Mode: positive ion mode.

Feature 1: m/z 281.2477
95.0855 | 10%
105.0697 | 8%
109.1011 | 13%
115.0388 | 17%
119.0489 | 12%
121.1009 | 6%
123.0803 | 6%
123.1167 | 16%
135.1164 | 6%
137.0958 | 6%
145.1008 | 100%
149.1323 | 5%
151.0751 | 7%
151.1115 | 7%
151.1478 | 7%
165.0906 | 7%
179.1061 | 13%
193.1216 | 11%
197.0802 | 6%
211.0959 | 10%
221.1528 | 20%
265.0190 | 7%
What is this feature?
Ion C18H33O2+, likely [M+H]+ of C18H32O2; structure open. Confidence 0.73. tR 788 s.
Assigned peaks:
95.0855 = C7H11+
105.0697 = C8H9+
109.1011 = C8H13+
121.1009 = C9H13+
123.0803 = C8H11O+
123.1167 = C9H15+
135.1164 = C10H15+
137.0958 = C9H13O+
145.1008 = C11H13+
149.1323 = C11H17+
151.1115 = C10H15O+
151.1478 = C11H19+

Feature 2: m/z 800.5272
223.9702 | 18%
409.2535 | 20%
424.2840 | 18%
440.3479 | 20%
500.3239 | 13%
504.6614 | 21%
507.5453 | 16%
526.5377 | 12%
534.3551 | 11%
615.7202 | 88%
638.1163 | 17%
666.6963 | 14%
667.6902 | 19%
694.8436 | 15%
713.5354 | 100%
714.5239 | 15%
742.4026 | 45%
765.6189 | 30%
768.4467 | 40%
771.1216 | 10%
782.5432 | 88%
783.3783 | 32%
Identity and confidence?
Ion formula probably C42H70N7O8+. Another ion of the same compound would help confirm this. Some main peaks are unassigned, so the spectrum may be mixed. tR 661 s.

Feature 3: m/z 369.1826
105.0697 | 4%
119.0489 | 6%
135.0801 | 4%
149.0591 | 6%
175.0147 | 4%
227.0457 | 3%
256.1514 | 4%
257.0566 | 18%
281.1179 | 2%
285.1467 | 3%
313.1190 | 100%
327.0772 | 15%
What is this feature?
Ion formula probably C21H25N2O4+. Confidence 0.73. tR 709 s.
Assigned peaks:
119.0489 = C8H7O+
149.0591 = C9H9O2+
257.0566 = C13H9N2O4+
313.1190 = C17H17N2O4+ (loss of C4H8)

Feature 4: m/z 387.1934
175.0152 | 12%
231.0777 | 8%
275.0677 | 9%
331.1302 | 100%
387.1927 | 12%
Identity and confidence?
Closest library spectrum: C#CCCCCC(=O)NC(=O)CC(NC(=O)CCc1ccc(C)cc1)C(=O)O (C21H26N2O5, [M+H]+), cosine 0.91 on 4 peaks; too weak to name it. Candidate ion formulas, none certain: C19H32O6P+ 0.13. Neutral losses: C4H8 to 331.1302. tR 668 s.

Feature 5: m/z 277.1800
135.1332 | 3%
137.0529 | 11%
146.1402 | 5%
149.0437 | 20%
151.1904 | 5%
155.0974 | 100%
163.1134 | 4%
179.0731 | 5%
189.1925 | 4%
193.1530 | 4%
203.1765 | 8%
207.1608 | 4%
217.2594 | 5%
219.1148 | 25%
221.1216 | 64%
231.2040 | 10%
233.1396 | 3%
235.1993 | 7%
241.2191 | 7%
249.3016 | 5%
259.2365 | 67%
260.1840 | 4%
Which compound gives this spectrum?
Composition C17H25O3+; not identified further. This scan alone may not settle the call. Some main peaks are unassigned, so the spectrum may be mixed. tR 754 s.

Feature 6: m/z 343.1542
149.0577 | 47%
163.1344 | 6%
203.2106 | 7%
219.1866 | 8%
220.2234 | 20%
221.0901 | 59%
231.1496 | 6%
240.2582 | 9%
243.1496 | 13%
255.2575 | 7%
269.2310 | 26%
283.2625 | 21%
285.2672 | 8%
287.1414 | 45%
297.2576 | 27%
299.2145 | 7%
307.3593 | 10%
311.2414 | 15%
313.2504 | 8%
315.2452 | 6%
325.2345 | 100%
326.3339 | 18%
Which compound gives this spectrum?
Ion formula probably C20H23O5+. Some main peaks are unassigned, so the spectrum may be mixed. tR 781 s.

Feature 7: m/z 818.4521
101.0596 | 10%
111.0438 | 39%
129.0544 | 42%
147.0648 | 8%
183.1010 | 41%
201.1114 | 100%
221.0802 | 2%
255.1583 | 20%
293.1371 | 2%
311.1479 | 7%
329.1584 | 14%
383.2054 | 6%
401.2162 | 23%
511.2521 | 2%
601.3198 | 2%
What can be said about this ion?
Tentatively O=C1CCCCC(=O)OCCCCOC(=O)CCCCC(=O)OCCCCOC(=O)CCCCC(=O)OCCCCOC(=O)CCCCC(=O)OCCCCO1 (C40H64O16, [M+NH4]+). Confidence 0.61. tR 713 s.
Ranked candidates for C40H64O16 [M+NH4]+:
O=C1CCCCC(=O)OCCCCOC(=O)CCCCC(=O)OCCCCOC(=O)CCCCC(=O)OCCCCOC(=O)CCCCC(=O)OCCCCO1, p=61%
none of these, p=39%
Assigned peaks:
101.0596 = C5H9O2+
111.0438 = C6H7O2+
129.0544 = C6H9O3+
147.0648 = C6H11O4+
183.1010 = C10H15O3+
201.1114 = C10H17O4+
255.1583 = C14H23O4+
311.1479 = C16H23O6+
329.1584 = C16H25O7+
383.2054 = C20H31O7+
401.2162 = C20H33O8+

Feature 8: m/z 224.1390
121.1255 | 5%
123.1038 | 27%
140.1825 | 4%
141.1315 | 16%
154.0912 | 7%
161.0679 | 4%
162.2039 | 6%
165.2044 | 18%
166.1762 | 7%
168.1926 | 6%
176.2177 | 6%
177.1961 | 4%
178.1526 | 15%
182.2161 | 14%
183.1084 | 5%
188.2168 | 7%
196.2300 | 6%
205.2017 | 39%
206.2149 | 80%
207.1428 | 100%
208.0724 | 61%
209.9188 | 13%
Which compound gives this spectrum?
Composition C11H18N3O2+; not identified further. This scan alone may not settle the call. tR 699 s.

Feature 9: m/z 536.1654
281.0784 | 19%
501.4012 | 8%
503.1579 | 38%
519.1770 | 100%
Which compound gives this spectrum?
Reads as siloxane background ion. This scan alone may not settle the call. Confidence 0.93. tR 756 s.

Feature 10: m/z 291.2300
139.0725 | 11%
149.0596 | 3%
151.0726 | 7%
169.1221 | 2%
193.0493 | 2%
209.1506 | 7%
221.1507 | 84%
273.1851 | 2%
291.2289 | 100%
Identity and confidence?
Ion formula probably C19H31O2+. This spectrum alone may not be enough to confirm it. tR 745 s.

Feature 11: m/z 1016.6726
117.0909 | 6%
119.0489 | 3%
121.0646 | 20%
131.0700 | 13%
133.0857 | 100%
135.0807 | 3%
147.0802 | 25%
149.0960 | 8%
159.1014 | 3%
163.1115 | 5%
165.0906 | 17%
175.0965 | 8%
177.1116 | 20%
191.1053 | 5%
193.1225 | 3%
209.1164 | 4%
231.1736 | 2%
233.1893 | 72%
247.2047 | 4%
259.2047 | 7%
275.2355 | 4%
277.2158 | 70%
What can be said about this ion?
Ion C50H98NO19+, likely [M+NH4]+ of C50H94O19; structure open. Confidence 0.73. tR 794 s.
Ranked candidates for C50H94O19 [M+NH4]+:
CC(C)(C)CC(C)(C)c1ccc(OCCOCCOCCOCCOCCOCCOCCOCCOCCOCCOCCOCCOCCOCCOCCOCCOCCOCCO)cc1, p=18%
CCCCCCCCc1ccc(OCCOCCOCCOCCOCCOCCOCCOCCOCCOCCOCCOCCOCCOCCOCCOCCOCCOCCO)cc1, p=18%
none of these, p=64%
Assigned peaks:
117.0909 = C6H13O2+
121.0646 = C8H9O+
131.0700 = C6H11O3+
133.0857 = C6H13O3+
147.0802 = C10H11O+
149.0960 = C10H13O+
163.1115 = C11H15O+
165.0906 = C10H13O2+
175.0965 = C8H15O4+
177.1116 = C8H17O4+
191.1053 = C12H15O2+
233.1893 = C16H25O+
259.2047 = C18H27O+
275.2355 = C19H31O+
277.2158 = C18H29O2+

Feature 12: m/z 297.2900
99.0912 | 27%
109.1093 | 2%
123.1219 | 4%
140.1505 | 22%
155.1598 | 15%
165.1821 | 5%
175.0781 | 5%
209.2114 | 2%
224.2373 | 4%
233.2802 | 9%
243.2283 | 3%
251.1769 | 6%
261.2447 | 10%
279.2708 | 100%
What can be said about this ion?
Composition C18H37N2O+; not identified further. This scan alone may not settle the call. Some main peaks are unassigned, so the spectrum may be mixed. tR 686 s.

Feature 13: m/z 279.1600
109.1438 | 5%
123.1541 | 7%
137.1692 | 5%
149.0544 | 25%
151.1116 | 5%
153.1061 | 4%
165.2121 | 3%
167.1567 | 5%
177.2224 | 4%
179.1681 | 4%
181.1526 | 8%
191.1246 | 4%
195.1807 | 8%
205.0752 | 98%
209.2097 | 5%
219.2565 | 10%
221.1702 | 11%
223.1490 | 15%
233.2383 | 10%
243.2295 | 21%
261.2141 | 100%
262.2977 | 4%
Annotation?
Ion formula probably C16H23O4+. This scan alone may not settle the call. Some main peaks are unassigned, so the spectrum may be mixed. tR 758 s.

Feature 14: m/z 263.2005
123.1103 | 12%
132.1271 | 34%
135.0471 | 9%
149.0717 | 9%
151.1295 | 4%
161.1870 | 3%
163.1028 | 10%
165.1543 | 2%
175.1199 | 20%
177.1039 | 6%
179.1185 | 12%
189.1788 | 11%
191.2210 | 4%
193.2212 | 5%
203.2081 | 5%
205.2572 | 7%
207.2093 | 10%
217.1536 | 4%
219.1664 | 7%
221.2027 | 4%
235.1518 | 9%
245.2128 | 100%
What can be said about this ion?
Ion formula probably C17H27O2+. This scan alone may not settle the call. Some main peaks are unassigned, so the spectrum may be mixed. tR 736 s.

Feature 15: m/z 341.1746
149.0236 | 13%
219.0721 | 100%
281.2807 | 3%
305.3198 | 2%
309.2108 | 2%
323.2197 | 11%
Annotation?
Composition C21H25O4+; not identified further. This scan alone may not settle the call. Some main peaks are unassigned, so the spectrum may be mixed. tR 738 s.

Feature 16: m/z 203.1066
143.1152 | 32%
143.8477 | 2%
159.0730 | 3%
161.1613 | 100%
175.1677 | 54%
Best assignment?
Composition C13H15O2+; not identified further. This scan alone may not settle the call. Some main peaks are unassigned, so the spectrum may be mixed. tR 761 s.

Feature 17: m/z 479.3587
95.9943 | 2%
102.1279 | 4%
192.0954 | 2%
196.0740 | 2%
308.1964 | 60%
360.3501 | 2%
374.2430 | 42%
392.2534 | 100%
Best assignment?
Candidate ion formulas, none certain: C26H47N4O4+ 0.08. tR 711 s.

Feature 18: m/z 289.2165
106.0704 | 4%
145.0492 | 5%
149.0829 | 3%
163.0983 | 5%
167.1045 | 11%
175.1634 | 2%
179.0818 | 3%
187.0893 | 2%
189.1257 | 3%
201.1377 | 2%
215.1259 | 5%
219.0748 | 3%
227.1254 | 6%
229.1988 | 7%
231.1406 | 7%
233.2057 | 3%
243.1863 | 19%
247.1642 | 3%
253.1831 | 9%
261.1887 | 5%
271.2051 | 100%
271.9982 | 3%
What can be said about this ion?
Ion formula probably C19H29O2+. Confidence 0.80. tR 744 s.
Ranked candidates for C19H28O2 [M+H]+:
18-Methyl-19-nortestosterone, CCC12CCC3C4CCC(=O)C=C4CCC3C1CCC2O, p=8%
androstanedione, CC12CCC3C(CCC4CC(=O)CCC43C)C1CCC2=O, p=5%
none of these, p=87%
Assigned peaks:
271.2051 = C19H27O+ (loss of H2O)

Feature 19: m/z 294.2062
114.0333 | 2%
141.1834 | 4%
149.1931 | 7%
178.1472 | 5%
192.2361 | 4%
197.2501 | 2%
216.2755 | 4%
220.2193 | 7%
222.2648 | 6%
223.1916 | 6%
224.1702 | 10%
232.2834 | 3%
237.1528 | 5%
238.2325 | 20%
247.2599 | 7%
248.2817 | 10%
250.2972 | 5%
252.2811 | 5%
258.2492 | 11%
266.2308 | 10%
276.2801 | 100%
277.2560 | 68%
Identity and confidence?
Ion formula probably C17H28NO3+. Some main peaks are unassigned, so the spectrum may be mixed. tR 708 s.

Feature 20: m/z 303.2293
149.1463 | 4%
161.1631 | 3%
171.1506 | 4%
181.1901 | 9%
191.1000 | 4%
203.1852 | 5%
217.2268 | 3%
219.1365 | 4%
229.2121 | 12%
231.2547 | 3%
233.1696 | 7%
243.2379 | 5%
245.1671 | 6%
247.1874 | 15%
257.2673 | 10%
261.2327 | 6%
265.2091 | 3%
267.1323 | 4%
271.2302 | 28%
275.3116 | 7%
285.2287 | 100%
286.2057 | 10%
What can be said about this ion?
Composition C18H32NaO2+; not identified further. Another ion of the same compound would help confirm this. Some main peaks are unassigned, so the spectrum may be mixed. tR 794 s.

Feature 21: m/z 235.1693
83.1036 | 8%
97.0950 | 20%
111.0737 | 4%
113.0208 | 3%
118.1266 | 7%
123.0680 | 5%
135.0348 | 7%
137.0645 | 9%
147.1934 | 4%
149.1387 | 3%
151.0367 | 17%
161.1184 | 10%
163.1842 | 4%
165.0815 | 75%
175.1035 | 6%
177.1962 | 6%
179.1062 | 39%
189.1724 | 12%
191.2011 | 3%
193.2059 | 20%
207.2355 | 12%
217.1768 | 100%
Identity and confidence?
Composition C15H23O2+; not identified further. This scan alone may not settle the call. Some main peaks are unassigned, so the spectrum may be mixed. tR 780 s.

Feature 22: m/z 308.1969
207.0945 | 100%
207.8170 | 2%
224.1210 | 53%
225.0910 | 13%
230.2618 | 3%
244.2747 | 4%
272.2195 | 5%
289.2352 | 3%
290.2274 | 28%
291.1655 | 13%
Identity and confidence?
Ion formula probably C16H26N3O3+. This scan alone may not settle the call. Some main peaks are unassigned, so the spectrum may be mixed. tR 706 s.

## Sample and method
Organism: Homo sapiens
Mass spectrometer: LTQ Orbitrap Velos
Preparation in this study: MPLEx chloroform/methanol extraction of cells, lipid (organic) phase dried; LC-MS/MS lipidomics in positive mode on a C18 HSS T3 column, LTQ Orbitrap Velos.
Run details: treatment: icMERS-CoV infection; time: 24 h; material: primary lung fibroblasts; method: lipidomics LC-MS/MS, HSST3 column, positive mode
Title: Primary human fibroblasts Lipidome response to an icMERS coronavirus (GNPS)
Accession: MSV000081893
